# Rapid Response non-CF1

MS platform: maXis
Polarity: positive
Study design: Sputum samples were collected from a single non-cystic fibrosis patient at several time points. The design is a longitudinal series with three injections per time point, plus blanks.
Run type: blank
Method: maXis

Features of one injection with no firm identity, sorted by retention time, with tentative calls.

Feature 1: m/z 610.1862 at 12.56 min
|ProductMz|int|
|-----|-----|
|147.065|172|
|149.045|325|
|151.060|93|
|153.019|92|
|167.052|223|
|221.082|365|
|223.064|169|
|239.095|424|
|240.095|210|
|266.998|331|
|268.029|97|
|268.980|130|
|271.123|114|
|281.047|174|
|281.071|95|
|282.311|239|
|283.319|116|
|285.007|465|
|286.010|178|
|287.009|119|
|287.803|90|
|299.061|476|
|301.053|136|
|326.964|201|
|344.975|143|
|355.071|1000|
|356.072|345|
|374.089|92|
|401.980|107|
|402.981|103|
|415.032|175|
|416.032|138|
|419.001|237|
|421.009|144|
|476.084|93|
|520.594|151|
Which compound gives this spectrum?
Reads as siloxane background ion. A better scan would help confirm this. (p = 0.93)

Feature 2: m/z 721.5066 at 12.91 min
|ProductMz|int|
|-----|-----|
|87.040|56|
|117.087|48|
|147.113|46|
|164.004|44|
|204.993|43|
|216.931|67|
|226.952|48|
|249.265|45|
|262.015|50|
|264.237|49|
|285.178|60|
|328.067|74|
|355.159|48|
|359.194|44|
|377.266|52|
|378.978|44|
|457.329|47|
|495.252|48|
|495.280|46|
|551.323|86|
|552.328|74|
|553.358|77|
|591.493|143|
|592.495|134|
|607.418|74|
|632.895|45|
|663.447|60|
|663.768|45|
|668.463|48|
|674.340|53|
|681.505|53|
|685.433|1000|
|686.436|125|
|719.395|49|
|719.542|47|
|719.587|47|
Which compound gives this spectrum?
Tentative composition C44H70N2O4P+. Another ion of the same compound would help confirm this. Much of the strong signal is not assigned to this ion.

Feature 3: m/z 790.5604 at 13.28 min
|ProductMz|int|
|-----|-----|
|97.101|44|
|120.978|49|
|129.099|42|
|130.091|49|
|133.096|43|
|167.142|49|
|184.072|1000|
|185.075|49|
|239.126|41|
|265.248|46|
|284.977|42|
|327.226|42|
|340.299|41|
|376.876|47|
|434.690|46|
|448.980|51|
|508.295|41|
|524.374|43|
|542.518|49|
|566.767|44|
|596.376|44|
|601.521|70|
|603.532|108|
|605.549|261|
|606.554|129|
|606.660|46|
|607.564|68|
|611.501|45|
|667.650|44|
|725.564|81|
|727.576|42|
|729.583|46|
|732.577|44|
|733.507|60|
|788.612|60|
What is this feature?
The ion is C42H81NO10P+.

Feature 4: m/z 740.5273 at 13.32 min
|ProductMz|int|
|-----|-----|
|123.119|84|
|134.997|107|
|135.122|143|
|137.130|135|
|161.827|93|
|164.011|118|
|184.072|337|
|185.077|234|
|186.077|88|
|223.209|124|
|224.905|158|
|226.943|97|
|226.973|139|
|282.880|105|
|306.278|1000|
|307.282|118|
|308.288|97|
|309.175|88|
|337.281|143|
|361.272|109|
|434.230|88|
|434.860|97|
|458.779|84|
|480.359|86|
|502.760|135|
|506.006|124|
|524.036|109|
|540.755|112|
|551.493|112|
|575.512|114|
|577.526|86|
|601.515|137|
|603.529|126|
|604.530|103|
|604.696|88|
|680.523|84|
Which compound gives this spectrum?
Tentative composition C41H75NO8P+. Likely class: Glycerophospholipids. (p = 0.59).
Fragment ions: 164.011: C4H7NO4P+ | 306.278: C20H36NO+ | 361.272: C23H37O3+ | 434.230: C20H37NO7P+ | 480.359: C28H51NO3P+ | 601.515: C39H69O4+ | 604.530: C38H70NO4+

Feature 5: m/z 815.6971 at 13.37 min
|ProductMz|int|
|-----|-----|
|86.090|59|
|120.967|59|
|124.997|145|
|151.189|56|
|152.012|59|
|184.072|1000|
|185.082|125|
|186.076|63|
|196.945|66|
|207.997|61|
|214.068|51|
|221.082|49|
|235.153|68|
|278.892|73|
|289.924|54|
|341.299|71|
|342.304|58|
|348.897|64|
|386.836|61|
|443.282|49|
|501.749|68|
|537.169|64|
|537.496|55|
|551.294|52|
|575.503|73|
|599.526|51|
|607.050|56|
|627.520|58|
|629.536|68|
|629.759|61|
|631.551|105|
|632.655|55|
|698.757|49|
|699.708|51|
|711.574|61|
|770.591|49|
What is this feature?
Tentative composition C47H96N2O6P+.
